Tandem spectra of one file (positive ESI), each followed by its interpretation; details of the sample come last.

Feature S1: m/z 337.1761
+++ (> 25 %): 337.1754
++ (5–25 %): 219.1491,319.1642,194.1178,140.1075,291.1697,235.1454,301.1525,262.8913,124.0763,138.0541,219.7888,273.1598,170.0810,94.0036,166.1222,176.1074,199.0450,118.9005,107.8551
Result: Losses from the precursor: CH2O2 + H2O to 273.1598. Fragments with one fitting formula: 140.1075 C8H14NO+, 124.0763 C7H10NO+. RT = 185 s

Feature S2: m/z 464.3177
+++ (> 25 %): 75.0270 [C3H7S+],464.3194 [C27H46NO3S+ precursor],215.1794 [C16H23+],92.0532 [C3H10NS+],327.2688 [C23H35O+]
++ (5–25 %): 355.2628 [C24H35O2+],309.2584 [C23H33+],337.2521 [C24H33O+],121.1015 [C9H13+],133.1011 [C10H13+],95.0862 [C7H11+],147.1169 [C11H15+],213.1633 [C16H21+],107.0859 [C8H11+],201.1640 [C15H21+],109.1014 [C8H13+],175.1479 [C13H19+],161.1325 [C12H17+],145.1011 [C11H13+],81.0703 [C6H9+],105.0708 [C8H9+],227.1792 [C17H23+],93.0705 [C7H9+],159.1160,173.1327 [C13H17+],135.1165 [C10H15+],428.2982 [C27H42NOS+ loss of 2 H2O],199.1498,113.9404
+ (≤ 5 %): 131.0857 [C10H11+]
Result: Likely formula C27H45NO3S ([M+H]+, ion C27H46NO3S+). Estimated probability 0.71. RT = 322 s.
Chance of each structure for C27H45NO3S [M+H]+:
  CSCCNC(=O)CCC(C)C1CCC2C3CCC4CC(O)CCC4(C)C3CC(=O)C12C (in silico) 12%
  not listed 88%

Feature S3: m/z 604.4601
+++ (> 25 %): 334.2410 [C17H36NO3S+],253.2164 [C16H29O2+],124.0063 [C2H6NO3S+],320.2236 [C19H30NO3+],586.4514 [C33H64NO5S+ loss of H2O],95.0860 [C7H11+]
++ (5–25 %): 270.2436 [C16H32NO2+],352.2509 [C17H38NO4S+],109.1015 [C8H13+],81.0707 [C6H9+],252.2689 [C17H34N+],267.2321 [C17H31O2+],69.0707 [C5H9+],83.0862 [C6H11+],335.2442,67.0551 [C5H7+],57.0707 [C4H9+],71.0864 [C5H11+],123.1168 [C9H15+],408.7086,254.2183,284.2597 [C17H34NO2+],379.2090,361.0934,159.2063,261.0397,119.0776,111.1166 [C8H15+],236.2094,105.0153,78.9922
Result: Likely formula C33H65NO6S ([M+H]+, ion C33H66NO6S+). Class: Fatty Acyls. Estimated probability 0.79. RT = 501 s

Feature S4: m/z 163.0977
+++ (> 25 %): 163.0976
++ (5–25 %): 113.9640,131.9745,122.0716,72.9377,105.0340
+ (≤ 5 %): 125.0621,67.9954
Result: The ion is C8H11N4+. This scan alone may not settle the call. RT = 549 s

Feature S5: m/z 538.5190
+++ (> 25 %): 538.5190 [C34H68NO3+ precursor]
++ (5–25 %): 326.3054 [C20H40NO2+],81.0706 [C6H9+],308.2933,83.0864 [C6H11+],60.0452 [C2H6NO+],312.2891 [C19H38NO2+],95.0860 [C7H11+],520.5136,84.0449 [C4H6NO+],67.0551 [C5H7+],266.2825,142.0262,55.0550 [C4H7+],461.7577,69.0707 [C5H9+],272.0919,136.9084,146.0417,172.8927,57.0710
Result: A weak lead: Cer 34:0;O3, C34H69NO4, [M+H-H2O]+. Estimated probability 0.65. RT = 462 s

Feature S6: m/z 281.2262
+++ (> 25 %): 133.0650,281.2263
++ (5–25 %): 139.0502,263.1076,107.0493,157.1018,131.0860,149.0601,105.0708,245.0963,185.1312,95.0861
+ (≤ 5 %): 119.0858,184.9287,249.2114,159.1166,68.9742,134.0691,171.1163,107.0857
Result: The ion is C21H29+. This scan alone may not settle the call. Some main peaks are unassigned, so the spectrum may be mixed. RT = 214 s

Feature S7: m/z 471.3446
+++ (> 25 %): 471.3456 [C28H48NaO4+ precursor]
++ (5–25 %): 453.3337 [C28H46NaO3+ loss of H2O],179.1051 [C9H16NaO2+],446.1401,375.8790,127.8509
Result: Best ion formula, uncertain: C28H48NaO4+. Estimated probability 0.59. RT = 442 s.
Chance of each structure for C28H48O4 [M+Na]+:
  CC(CCC(C)C(C)(C)O)C1CCC2C3CC(=O)C4(O)CC(O)CCC4(C)C3CCC12C 12%
  not listed 88%

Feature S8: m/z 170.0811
+++ (> 25 %): 138.0914,110.0969,110.0605 [C6H8NO+ loss of C2H4O2]
++ (5–25 %): 72.0816 [C4H10N+ loss of C4H2O3],95.0861 [C7H11+ loss of CHNO3],140.1069,86.0970 [C5H12N+ loss of C3O3],128.0711 [C6H10NO2+ loss of C2H2O],96.0814 [C6H10N+ loss of C2H2O3],124.0760 [C7H10NO+ loss of CH2O2],170.0815 [C8H12NO3+ precursor],96.0449 [C5H6NO+ loss of C3H6O2],111.0446 [C6H7O2+ loss of C2H5NO],82.0657 [C5H8N+ loss of C3H4O3],93.0703 [C7H9+ loss of CH3NO3],139.0956,89.0717,97.0653 [C6H9O+ loss of C2H3NO2],143.1176,69.0708 [C5H9+],152.0709 [C8H10NO2+ loss of H2O]
+ (≤ 5 %): 127.1123,56.9657,113.0961,134.8884,153.0902,74.0828,85.0656
Result: The ion is C8H12NO3+. Estimated probability 1.00. RT = 153 s

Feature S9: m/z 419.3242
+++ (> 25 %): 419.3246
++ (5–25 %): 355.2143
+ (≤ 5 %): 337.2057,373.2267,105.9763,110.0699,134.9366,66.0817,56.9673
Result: Best ion formula, uncertain: C23H44N2NaO3+. Another ion of the same compound would help confirm this. RT = 429 s

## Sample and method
Organism or sample type: Rattus norvegicus
Acquired on: Q Exactive
Preparation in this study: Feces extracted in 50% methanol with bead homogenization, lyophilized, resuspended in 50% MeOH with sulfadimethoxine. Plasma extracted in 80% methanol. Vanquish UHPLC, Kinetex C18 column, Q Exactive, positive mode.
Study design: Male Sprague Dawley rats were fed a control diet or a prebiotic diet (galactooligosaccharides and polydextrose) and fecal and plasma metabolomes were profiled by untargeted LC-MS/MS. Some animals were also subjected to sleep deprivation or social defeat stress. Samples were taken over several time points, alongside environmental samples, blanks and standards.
Latitude and longitude as deposited: 42.06 N, 87.67 W
Treatment: control diet
Sleep: ad libitum
Time: time point 4
Extract: methanol-water methanol-water (1:1)
Strain: Sprague Dawley
Material: feces
Method: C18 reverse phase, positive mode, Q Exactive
Data set: ONR Primary - Stool and Plasma
Keywords: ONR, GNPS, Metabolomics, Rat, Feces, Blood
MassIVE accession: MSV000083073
